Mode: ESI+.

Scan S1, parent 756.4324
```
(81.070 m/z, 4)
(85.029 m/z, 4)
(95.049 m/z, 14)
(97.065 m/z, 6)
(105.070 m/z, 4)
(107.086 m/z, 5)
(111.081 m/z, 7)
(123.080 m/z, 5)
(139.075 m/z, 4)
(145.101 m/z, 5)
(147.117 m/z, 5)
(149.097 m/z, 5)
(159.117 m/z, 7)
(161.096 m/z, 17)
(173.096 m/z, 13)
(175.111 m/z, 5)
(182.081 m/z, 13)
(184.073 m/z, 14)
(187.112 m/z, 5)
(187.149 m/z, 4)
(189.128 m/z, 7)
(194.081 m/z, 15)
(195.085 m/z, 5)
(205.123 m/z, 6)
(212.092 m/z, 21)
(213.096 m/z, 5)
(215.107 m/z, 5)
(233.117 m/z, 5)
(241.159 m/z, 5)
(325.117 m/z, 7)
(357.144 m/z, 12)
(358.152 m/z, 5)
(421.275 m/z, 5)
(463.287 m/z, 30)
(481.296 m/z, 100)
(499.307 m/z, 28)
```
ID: By mass alone: 159.117 C12H15+, 147.117 C11H15+, 145.101 C11H13+, 111.081 C7H11O+, 107.086 C8H11+, 97.065 C6H9O+, 95.049 C6H7O+. Retention 3.7 min.

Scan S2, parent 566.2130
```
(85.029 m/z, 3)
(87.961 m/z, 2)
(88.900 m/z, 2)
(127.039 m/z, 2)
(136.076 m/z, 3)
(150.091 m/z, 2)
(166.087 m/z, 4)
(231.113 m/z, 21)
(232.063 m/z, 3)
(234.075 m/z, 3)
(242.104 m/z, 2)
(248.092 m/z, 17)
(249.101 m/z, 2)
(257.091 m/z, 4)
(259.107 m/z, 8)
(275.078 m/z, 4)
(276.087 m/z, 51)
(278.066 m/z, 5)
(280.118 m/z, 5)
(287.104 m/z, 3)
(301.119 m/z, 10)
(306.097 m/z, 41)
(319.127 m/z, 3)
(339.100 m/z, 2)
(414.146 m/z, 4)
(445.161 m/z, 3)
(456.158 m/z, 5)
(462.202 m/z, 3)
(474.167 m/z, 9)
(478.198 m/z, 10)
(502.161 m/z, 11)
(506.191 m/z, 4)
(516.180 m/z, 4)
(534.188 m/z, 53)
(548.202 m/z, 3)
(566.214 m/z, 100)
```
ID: Mass differences fit CH4O to 534.188. By mass alone: 136.076 C8H10NO+, 85.029 C4H5O2+. Candidate ion formulas, none certain: C29H32N3O9+ (score 0.18, explains 91%). Retention 3.4 min.

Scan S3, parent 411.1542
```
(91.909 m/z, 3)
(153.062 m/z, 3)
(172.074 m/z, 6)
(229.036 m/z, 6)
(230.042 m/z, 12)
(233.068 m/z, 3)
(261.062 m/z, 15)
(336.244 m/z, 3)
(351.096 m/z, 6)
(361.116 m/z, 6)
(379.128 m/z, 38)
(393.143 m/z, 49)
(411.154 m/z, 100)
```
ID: Likely metal adduct ion. (p = 0.71). Retention 3.7 min.

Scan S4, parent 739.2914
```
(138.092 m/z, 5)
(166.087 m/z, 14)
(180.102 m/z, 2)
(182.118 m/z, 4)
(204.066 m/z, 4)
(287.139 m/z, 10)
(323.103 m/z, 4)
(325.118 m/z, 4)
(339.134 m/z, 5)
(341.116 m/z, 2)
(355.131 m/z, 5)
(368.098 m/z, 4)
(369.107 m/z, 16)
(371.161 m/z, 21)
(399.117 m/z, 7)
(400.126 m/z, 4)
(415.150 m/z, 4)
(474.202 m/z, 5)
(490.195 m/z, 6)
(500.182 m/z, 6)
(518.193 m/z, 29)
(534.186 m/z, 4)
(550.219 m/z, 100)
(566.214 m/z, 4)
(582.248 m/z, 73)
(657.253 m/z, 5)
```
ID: By mass alone: 166.087 C9H12NO2+, 138.092 C8H12NO+. Retention 3.2 min.

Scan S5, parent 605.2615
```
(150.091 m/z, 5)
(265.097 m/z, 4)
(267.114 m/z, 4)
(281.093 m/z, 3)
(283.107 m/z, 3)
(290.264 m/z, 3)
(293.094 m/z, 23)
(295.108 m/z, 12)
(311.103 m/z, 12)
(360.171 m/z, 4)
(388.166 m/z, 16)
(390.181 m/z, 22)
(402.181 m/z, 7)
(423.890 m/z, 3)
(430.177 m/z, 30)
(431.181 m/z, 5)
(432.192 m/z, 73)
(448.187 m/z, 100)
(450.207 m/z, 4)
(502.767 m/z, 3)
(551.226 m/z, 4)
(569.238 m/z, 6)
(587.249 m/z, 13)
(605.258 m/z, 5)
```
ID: Likely formula C32H36N4O8 ([M+H]+, ion C32H37N4O8+). (p = 0.80). Retention 3.9 min.
Annotated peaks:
  m/z 150.091 C9H12NO+
  m/z 265.097 C16H13N2O2+
  m/z 295.108 C17H15N2O3+
  m/z 311.103 C17H15N2O4+
  m/z 388.166 C23H22N3O3+
  m/z 390.181 C23H24N3O3+
  m/z 402.181 C24H24N3O3+
  m/z 430.177 C25H24N3O4+
  m/z 432.192 C25H26N3O4+
  m/z 448.187 C25H26N3O5+
  m/z 450.207 C30H28NO3+
  m/z 569.238 C32H33N4O6+ (2 H2O lost)
  m/z 587.249 C32H35N4O7+ (H2O lost)
  m/z 605.258 precursor

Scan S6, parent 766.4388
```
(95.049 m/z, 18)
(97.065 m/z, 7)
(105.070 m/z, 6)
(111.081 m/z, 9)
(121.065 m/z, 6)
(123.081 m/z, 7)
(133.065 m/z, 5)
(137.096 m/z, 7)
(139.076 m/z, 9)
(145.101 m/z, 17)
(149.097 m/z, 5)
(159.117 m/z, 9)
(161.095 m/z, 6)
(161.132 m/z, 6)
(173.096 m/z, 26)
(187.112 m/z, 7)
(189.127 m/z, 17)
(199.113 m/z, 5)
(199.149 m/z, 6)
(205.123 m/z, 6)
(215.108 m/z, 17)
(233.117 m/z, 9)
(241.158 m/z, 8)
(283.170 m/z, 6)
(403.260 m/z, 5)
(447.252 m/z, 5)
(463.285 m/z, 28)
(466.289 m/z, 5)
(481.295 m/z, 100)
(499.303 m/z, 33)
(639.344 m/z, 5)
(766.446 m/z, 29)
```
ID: Likely formula C40H60O13 ([M+NH4]+, ion C40H64NO13+). (p = 0.90). Retention 3.7 min.
Annotated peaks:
  m/z 95.049 C6H7O+
  m/z 97.065 C6H9O+
  m/z 105.070 C8H9+
  m/z 111.081 C7H11O+
  m/z 121.065 C8H9O+
  m/z 123.081 C8H11O+
  m/z 133.065 C9H9O+
  m/z 137.096 C9H13O+
  m/z 139.076 C8H11O2+
  m/z 145.101 C11H13+
  m/z 149.097 C10H13O+
  m/z 159.117 C12H15+
  m/z 161.095 C11H13O+
  m/z 161.132 C12H17+
  m/z 173.096 C12H13O+
  m/z 187.112 C13H15O+
  m/z 189.127 C13H17O+
  m/z 199.113 C14H15O+
  m/z 199.149 C15H19+
  m/z 205.123 C13H17O2+
  m/z 215.108 C14H15O2+
  m/z 233.117 C14H17O3+
  m/z 241.158 C17H21O+
  m/z 283.170 C19H23O2+
  m/z 481.295 C30H41O5+
  m/z 766.446 precursor

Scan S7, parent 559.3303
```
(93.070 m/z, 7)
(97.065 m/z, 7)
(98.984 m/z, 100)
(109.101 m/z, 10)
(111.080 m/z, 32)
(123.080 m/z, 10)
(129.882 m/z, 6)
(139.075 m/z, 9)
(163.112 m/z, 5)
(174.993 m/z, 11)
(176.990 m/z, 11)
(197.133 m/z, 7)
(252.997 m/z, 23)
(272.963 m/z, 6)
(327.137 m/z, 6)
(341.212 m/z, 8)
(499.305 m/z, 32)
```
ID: By mass alone: 163.112 C11H15O+, 123.080 C8H11O+, 111.080 C7H11O+, 109.101 C8H13+, 97.065 C6H9O+, 93.070 C7H9+. Retention 3.3 min.

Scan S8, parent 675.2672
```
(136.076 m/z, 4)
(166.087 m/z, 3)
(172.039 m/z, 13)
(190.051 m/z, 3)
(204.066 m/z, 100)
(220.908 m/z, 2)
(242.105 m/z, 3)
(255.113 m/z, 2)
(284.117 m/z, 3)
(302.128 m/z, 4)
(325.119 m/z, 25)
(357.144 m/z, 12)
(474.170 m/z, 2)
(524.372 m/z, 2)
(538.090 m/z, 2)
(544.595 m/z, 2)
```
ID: Tentative composition C35H39N4O10+. Likely class: Tetrapyrroles and derivatives. (p = 0.73). Retention 3.8 min.
Annotated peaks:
  m/z 172.039 C10H6NO2+
  m/z 204.066 C11H10NO3+
  m/z 325.119 C18H17N2O4+
  m/z 357.144 C19H21N2O5+

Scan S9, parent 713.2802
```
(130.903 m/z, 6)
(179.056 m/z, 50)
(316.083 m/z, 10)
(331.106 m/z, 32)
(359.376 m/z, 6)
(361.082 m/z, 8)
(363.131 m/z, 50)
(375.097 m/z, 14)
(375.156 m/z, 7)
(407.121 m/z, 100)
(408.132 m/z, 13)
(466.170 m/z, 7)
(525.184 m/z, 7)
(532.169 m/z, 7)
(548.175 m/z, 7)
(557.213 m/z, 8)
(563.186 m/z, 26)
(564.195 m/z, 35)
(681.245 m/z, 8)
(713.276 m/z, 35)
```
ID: Tentative composition C36H42N4NaO10+. Another ion of the same compound would help confirm this. (p = 0.61). Retention 3.8 min.
Annotated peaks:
  m/z 331.106 C18H16N2NaO3+
  m/z 361.082 C20H13N2O5+
  m/z 375.097 C21H15N2O5+
  m/z 408.132 C23H19N3NaO3+
  m/z 525.184 C25H30N2NaO9+
  m/z 532.169 C26H27N3NaO8+
  m/z 563.186 C27H30N3NaO9+•
  m/z 564.195 C27H31N3NaO9+
  m/z 713.276 precursor

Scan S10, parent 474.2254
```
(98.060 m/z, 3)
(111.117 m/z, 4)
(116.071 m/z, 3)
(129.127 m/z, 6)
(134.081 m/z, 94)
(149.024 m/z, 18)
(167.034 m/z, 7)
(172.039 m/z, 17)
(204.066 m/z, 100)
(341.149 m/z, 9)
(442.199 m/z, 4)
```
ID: By mass alone: 134.081 C5H12NO3+, 129.127 C8H17O+. Retention 3.3 min.

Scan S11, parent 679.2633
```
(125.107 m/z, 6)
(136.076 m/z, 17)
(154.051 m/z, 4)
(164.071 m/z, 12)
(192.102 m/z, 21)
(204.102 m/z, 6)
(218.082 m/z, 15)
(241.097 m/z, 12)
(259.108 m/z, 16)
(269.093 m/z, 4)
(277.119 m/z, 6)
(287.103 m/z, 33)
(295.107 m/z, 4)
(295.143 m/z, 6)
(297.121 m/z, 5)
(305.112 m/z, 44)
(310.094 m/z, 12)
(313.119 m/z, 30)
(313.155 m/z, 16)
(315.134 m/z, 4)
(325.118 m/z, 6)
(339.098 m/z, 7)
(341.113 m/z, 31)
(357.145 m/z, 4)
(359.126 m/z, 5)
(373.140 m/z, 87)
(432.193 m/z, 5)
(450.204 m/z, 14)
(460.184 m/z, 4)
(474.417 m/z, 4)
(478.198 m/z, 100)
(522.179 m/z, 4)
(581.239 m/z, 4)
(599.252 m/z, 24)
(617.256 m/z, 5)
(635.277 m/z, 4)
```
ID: By mass alone: 136.076 C8H10NO+, 125.107 C7H13N2+. Often a marker: 136.076 (tyrosine immonium); isomers are possible. Retention 3.0 min.

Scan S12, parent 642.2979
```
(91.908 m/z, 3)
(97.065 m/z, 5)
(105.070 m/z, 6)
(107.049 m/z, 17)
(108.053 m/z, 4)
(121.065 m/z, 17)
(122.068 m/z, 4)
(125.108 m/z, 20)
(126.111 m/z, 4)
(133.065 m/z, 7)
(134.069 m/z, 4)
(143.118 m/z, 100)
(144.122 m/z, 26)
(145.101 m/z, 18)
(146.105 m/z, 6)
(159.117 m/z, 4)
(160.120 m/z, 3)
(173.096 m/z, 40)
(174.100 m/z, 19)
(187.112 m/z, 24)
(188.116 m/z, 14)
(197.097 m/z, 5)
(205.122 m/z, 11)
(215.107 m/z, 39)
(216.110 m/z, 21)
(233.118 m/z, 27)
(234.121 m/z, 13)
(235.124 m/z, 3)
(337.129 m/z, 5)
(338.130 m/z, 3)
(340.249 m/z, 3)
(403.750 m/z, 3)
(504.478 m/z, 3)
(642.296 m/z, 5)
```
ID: By mass alone: 145.101 C11H13+, 143.118 C7H15N2O+, 125.108 C7H13N2+, 121.065 C8H9O+, 107.049 C7H7O+, 105.070 C8H9+. Retention 3.3 min.

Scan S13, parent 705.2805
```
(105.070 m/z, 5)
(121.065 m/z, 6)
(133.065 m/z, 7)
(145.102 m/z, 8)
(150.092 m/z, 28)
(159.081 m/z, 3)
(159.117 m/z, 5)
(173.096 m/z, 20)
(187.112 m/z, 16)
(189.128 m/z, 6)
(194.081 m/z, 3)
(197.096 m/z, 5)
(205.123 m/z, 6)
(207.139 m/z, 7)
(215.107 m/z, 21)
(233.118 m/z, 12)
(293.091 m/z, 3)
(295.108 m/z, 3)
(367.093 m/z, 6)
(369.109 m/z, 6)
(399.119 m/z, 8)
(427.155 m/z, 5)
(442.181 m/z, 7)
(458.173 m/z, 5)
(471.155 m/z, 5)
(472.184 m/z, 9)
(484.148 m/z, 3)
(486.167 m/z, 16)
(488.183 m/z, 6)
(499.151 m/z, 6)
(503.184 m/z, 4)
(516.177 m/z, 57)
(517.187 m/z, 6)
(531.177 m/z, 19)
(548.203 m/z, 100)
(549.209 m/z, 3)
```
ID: By mass alone: 150.092 C9H12NO+, 145.102 C11H13+, 121.065 C8H9O+, 105.070 C8H9+. Retention 3.6 min.

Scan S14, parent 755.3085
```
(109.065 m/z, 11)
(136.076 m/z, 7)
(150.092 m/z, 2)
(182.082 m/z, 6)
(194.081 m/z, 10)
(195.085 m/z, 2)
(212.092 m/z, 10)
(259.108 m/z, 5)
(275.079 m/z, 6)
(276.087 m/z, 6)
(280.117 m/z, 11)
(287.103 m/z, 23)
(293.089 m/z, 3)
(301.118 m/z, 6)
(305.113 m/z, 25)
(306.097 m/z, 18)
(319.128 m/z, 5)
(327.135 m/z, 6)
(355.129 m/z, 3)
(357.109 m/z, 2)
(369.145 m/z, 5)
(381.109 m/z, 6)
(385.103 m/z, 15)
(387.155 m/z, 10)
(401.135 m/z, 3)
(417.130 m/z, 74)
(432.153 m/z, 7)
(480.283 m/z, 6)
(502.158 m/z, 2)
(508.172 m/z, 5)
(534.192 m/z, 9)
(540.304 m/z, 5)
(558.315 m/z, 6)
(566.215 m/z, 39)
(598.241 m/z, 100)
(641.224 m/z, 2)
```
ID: By mass alone: 136.076 C8H10NO+, 109.065 C7H9O+. Retention 3.3 min.

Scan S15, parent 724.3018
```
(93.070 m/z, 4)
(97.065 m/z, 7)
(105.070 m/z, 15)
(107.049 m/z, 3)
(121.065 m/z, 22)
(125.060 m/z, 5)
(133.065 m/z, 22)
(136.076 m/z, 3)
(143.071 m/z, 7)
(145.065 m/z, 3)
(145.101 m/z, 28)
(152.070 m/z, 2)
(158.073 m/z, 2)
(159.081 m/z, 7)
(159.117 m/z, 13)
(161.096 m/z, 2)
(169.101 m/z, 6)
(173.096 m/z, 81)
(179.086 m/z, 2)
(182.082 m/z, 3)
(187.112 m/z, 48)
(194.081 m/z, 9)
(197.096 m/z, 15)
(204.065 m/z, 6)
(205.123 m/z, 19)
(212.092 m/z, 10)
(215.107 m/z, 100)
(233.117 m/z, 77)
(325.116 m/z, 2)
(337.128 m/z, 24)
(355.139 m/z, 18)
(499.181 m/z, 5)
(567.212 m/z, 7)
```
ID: Tentative composition C31H50NO18+. (p = 0.56). Retention 3.0 min.
Annotated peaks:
  m/z 93.070 C7H9+
  m/z 97.065 C6H9O+
  m/z 105.070 C8H9+
  m/z 121.065 C8H9O+
  m/z 125.060 C7H9O2+
  m/z 133.065 C9H9O+
  m/z 143.071 C7H11O3+
  m/z 145.101 C11H13+
  m/z 159.081 C11H11O+
  m/z 159.117 C12H15+
  m/z 169.101 C13H13+
  m/z 173.096 C12H13O+
  m/z 187.112 C13H15O+
  m/z 194.081 C10H12NO3+
  m/z 197.096 C14H13O+
  m/z 204.065 C11H10NO3+
  m/z 205.123 C13H17O2+
  m/z 212.092 C10H14NO4+
  m/z 215.107 C14H15O2+
  m/z 233.117 C14H17O3+
  m/z 337.128 C17H21O7+
  m/z 355.139 C17H23O8+
  m/z 499.181 C23H31O12+
  m/z 567.212 C20H39O18+

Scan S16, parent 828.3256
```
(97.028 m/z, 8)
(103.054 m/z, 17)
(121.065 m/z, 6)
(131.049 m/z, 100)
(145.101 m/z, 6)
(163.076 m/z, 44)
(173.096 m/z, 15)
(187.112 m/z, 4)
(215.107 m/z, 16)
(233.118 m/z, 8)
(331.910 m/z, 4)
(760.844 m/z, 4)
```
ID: By mass alone: 145.101 C11H13+, 121.065 C8H9O+, 103.054 C8H7+, 97.028 C5H5O2+. Retention 3.2 min.

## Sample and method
Source: Cucumis melo
Mass spectrometer: Q Exactive
Material: leaf 6
Treatment: Pseudomonas 3610
Project: bacterized plants
